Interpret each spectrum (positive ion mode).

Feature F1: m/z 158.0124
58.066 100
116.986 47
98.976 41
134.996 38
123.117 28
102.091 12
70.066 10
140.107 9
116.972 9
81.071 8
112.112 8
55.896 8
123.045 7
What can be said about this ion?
Fragments with one fitting formula: 123.045 C7H7O2+. Formula: undetermined. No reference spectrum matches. It comes off at 10.4 min.

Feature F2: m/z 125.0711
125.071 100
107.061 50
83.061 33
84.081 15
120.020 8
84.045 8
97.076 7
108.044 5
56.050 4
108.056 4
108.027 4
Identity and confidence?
Likely formula C6H8N2O ([M+H]+, ion C6H9N2O+). It comes off at 10.7 min.
Assigned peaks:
- 56.050 C3H6N+ loss of C3H3NO
- 83.061 C4H7N2+ loss of C2H2O
- 84.045 C4H6NO+ loss of C2H3N
- 97.076 C5H9N2+ loss of CO
- 107.061 C6H7N2+ loss of H2O
- 108.044 C6H6NO+ loss of NH3
- 125.071 C6H9N2O+ (precursor)

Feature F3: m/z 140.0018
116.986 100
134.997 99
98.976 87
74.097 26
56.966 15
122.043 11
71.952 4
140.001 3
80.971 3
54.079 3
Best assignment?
Reads as inorganic or metal-containing ion. It comes off at 10.7 min.

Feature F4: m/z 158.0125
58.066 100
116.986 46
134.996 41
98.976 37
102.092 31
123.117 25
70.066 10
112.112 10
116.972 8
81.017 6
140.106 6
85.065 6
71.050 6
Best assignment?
Formula: undetermined. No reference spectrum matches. It comes off at 10.8 min.

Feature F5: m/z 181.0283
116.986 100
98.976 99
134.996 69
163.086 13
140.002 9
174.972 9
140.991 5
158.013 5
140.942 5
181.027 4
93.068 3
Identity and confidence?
Reads as inorganic or metal-containing ion. It comes off at 11.0 min.

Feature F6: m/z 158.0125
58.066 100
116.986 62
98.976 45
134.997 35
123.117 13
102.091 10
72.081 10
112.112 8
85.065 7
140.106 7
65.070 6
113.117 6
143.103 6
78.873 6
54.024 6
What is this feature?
Formula: undetermined. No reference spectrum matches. It comes off at 11.5 min.

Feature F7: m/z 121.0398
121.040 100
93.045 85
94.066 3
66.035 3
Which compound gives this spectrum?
Likely formula C6H4N2O ([M+H]+, ion C6H5N2O+). It comes off at 11.6 min.
Assigned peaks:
- 93.045 C5H5N2+ loss of CO
- 121.040 C6H5N2O+ (precursor)

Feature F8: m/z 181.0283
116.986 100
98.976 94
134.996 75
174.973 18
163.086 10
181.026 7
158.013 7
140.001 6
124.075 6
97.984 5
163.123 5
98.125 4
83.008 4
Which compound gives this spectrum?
Probably not a sample metabolite as such: calcium adduct ion, CaC6H9N2O2+. It comes off at 12.1 min.

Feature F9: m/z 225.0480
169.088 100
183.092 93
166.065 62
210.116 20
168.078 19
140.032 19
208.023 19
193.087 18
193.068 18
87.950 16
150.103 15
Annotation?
Mass differences fit NH3 to 208.023. Formula: undetermined. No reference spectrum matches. It comes off at 12.1 min.

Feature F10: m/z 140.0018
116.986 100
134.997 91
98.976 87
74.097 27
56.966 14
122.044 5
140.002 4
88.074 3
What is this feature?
Reads as inorganic or metal-containing ion. It comes off at 12.3 min.

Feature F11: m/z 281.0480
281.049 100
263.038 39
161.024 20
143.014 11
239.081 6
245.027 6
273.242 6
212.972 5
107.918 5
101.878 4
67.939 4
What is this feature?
Probably not a sample metabolite as such: calcium adduct ion, CaC15H13O3+. It comes off at 12.4 min.

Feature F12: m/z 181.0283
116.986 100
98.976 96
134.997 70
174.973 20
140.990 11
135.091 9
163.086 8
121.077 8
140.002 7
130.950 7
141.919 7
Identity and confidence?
Reads as inorganic or metal-containing ion. It comes off at 12.9 min.

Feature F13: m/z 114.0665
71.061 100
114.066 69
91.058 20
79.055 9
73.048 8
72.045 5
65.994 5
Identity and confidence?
Mass differences fit HNCO to 71.061. Fragments with one fitting formula: 71.061 C3H7N2+. Formula: undetermined. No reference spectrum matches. It comes off at 13.1 min.

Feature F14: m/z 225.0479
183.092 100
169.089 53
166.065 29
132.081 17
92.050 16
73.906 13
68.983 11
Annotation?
Formula: undetermined. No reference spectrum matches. It comes off at 13.5 min.

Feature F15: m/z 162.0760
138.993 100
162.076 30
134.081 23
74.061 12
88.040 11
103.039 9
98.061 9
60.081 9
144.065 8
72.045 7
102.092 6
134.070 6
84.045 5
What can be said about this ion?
Ion formula C6H12NO4+; adduct and structure open. It comes off at 13.5 min.

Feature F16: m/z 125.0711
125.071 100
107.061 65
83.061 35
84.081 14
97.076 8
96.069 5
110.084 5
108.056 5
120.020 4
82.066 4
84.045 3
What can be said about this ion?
Likely formula C6H8N2O ([M+H]+, ion C6H9N2O+). It comes off at 15.1 min.
Assigned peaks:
- 82.066 C5H8N+ loss of HNCO
- 83.061 C4H7N2+ loss of C2H2O
- 84.045 C4H6NO+ loss of C2H3N
- 97.076 C5H9N2+ loss of CO
- 107.061 C6H7N2+ loss of H2O
- 125.071 C6H9N2O+ (precursor)

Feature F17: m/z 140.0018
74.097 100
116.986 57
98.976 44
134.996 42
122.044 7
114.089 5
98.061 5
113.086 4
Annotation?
Reads as inorganic or metal-containing ion. A better scan would help confirm this. It comes off at 16.5 min.

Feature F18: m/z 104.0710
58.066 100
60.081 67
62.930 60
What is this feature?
Likely formula C4H9NO2 ([M+H]+, ion C4H10NO2+). It comes off at 16.6 min.
Assigned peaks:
- 58.066 C3H8N+ loss of CH2O2
- 60.081 C3H10N+ loss of CO2
Ranked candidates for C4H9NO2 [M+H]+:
- N-Ethylglycine, CCNCC(=O)O: 12%
- 2-aminobutyric acid, CCC(N)C(=O)O: 11%
- Dimethylglycine, CN(C)CC(=O)O: 6%
- Methyl L-alaninate, COC(=O)C(C)N: 4%
- none of these: 67%

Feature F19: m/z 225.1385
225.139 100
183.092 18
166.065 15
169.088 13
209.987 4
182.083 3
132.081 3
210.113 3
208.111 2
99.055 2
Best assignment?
Likely formula C15H16N2 ([M+H]+, ion C15H17N2+). It comes off at 16.8 min.
Assigned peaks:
- 132.081 C9H10N+ loss of C6H7N
- 166.065 C12H8N+ loss of C3H9N
- 169.088 C12H11N+•
- 183.092 C12H11N2+ loss of C3H6
- 225.139 C15H17N2+ (precursor)

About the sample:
Organism: Homo sapiens
Instrument: Q-Exactive HF
Sample: time: before training; treatment: before mindfulness training (control)
Project: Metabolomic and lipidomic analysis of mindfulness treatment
